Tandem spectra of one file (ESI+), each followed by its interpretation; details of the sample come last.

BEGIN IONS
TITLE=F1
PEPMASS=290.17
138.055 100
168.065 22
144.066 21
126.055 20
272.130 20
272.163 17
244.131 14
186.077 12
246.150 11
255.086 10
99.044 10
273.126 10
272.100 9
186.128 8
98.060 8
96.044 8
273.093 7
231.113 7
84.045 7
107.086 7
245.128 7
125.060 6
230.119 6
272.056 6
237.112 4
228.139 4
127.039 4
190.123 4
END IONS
Low-mass fragments fit 144.066 C6H10NO3+, 126.055 C6H8NO2+, 125.060 C7H9O2+, 107.086 C8H11+, 99.044 C5H7O2+, 98.060 C5H8NO+, 96.044 C5H6NO+, 84.045 C4H6NO+. Eluted at 2.7 min.

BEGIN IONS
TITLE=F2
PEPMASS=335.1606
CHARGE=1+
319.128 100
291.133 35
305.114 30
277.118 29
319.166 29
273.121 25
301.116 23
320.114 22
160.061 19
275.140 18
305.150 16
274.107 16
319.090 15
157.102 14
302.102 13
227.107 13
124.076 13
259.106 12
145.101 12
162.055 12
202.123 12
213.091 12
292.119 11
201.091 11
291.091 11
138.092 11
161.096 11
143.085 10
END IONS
Low-mass fragments fit 160.061 C6H10NO4+, 157.102 C12H13+, 145.101 C11H13+, 143.085 C11H11+, 138.092 C8H12NO+, 124.076 C7H10NO+. Eluted at 2.8 min.

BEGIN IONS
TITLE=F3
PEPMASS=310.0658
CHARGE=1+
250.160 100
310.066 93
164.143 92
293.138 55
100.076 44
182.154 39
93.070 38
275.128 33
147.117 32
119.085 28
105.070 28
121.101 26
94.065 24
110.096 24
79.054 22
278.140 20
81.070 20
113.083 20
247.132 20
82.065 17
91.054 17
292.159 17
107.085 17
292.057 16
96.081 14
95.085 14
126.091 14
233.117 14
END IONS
Low-mass fragments fit 107.085 C8H11+, 105.070 C8H9+, 100.076 C5H10NO+, 96.081 C6H10N+, 95.085 C7H11+, 94.065 C6H8N+, 93.070 C7H9+, 91.054 C7H7+, 82.065 C5H8N+, 81.070 C6H9+, 79.054 C6H7+. Often a marker: 91.054 (benzyl or tropylium); isomers are possible. Eluted at 6.5 min.

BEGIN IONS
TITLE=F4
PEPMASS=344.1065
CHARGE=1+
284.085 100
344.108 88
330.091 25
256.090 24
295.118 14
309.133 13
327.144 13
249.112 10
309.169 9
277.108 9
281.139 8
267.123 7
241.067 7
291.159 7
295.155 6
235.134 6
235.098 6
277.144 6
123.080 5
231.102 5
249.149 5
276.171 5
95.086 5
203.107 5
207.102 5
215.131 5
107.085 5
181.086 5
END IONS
Low-mass fragments fit 123.080 C8H11O+, 107.085 C8H11+, 95.086 C7H11+. Eluted at 6.5 min.

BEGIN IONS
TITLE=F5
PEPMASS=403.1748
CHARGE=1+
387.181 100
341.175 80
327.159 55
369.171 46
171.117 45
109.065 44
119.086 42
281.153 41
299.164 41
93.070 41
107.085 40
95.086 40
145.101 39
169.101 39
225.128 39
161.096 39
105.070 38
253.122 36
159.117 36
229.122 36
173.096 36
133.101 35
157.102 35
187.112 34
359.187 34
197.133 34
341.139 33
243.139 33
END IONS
Likely metal adduct ion. (p = 0.54). Eluted at 6.8 min.

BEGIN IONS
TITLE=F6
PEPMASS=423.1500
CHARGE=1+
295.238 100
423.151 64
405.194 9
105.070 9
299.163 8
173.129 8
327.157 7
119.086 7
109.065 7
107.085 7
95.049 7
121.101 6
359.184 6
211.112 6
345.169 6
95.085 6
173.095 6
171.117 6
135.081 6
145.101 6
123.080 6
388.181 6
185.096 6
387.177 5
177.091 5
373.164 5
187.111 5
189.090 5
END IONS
Low-mass fragments fit 171.117 C13H15+, 145.101 C11H13+, 135.081 C9H11O+, 123.080 C8H11O+, 121.101 C9H13+, 119.086 C9H11+, 109.065 C7H9O+, 107.085 C8H11+, 105.070 C8H9+, 95.085 C7H11+, 95.049 C6H7O+. Eluted at 7.4 min.

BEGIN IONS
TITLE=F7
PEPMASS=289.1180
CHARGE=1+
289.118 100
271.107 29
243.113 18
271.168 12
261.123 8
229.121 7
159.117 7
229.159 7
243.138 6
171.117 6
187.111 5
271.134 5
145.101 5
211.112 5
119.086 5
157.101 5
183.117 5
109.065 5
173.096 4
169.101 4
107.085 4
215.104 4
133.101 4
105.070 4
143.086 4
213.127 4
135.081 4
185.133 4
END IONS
Low-mass fragments fit 171.117 C13H15+, 159.117 C12H15+, 157.101 C12H13+, 145.101 C11H13+, 143.086 C11H11+, 135.081 C9H11O+, 133.101 C10H13+, 119.086 C9H11+, 109.065 C7H9O+, 107.085 C8H11+, 105.070 C8H9+. Eluted at 7.6 min.

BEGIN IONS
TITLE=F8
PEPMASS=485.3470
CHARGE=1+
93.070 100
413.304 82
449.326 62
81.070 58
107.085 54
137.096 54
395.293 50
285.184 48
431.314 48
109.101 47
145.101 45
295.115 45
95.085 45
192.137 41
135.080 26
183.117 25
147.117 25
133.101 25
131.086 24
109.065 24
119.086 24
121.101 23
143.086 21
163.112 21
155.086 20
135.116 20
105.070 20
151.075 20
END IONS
Low-mass fragments fit 163.112 C11H15O+, 155.086 C12H11+, 147.117 C11H15+, 145.101 C11H13+, 143.086 C11H11+, 137.096 C9H13O+, 135.116 C10H15+, 135.080 C9H11O+, 133.101 C10H13+, 131.086 C10H11+, 121.101 C9H13+, 119.086 C9H11+, 109.101 C8H13+, 109.065 C7H9O+, 107.085 C8H11+, 105.070 C8H9+, 95.085 C7H11+, 93.070 C7H9+, 81.070 C6H9+. Eluted at 7.8 min.

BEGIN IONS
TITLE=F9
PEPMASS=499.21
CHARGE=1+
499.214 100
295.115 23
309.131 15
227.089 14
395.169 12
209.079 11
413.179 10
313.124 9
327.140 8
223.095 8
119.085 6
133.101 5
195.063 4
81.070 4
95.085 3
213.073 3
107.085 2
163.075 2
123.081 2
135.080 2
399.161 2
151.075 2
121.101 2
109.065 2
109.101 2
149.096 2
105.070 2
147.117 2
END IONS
Low-mass fragments fit 149.096 C10H13O+, 147.117 C11H15+, 135.080 C9H11O+, 133.101 C10H13+, 123.081 C8H11O+, 121.101 C9H13+, 119.085 C9H11+, 109.101 C8H13+, 109.065 C7H9O+, 107.085 C8H11+, 105.070 C8H9+, 95.085 C7H11+, 81.070 C6H9+. Eluted at 8.4 min.

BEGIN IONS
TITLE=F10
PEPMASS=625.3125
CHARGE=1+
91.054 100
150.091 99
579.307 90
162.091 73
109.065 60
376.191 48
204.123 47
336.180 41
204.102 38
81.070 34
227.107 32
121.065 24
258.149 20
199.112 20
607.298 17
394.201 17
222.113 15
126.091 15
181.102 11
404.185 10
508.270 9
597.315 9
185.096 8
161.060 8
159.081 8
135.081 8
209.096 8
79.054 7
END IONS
Low-mass fragments fit 150.091 C9H12NO+, 135.081 C9H11O+, 126.091 C7H12NO+, 121.065 C8H9O+, 109.065 C7H9O+, 91.054 C7H7+, 81.070 C6H9+, 79.054 C6H7+. Often a marker: 91.054 (benzyl or tropylium); isomers are possible. Eluted at 8.9 min.

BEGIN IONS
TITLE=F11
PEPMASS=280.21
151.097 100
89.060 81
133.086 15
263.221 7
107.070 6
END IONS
Low-mass fragments fit 151.097 C6H15O4+, 133.086 C6H13O3+, 107.070 C4H11O3+, 89.060 C4H9O2+. Often a marker: 133.086 (polyethylene glycol unit), 89.060 (polyethylene glycol unit); isomers are possible. Eluted at 9.5 min.

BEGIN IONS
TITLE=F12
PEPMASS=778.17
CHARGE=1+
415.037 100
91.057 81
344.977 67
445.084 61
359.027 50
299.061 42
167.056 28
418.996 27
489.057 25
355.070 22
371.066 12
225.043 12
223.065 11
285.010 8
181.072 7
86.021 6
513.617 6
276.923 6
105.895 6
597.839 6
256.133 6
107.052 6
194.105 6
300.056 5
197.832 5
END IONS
Likely siloxane background ion. (p = 0.95). Eluted at 12.2 min.

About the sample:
Source given for the study: environmental samples
MS platform: Q Exactive
Sample: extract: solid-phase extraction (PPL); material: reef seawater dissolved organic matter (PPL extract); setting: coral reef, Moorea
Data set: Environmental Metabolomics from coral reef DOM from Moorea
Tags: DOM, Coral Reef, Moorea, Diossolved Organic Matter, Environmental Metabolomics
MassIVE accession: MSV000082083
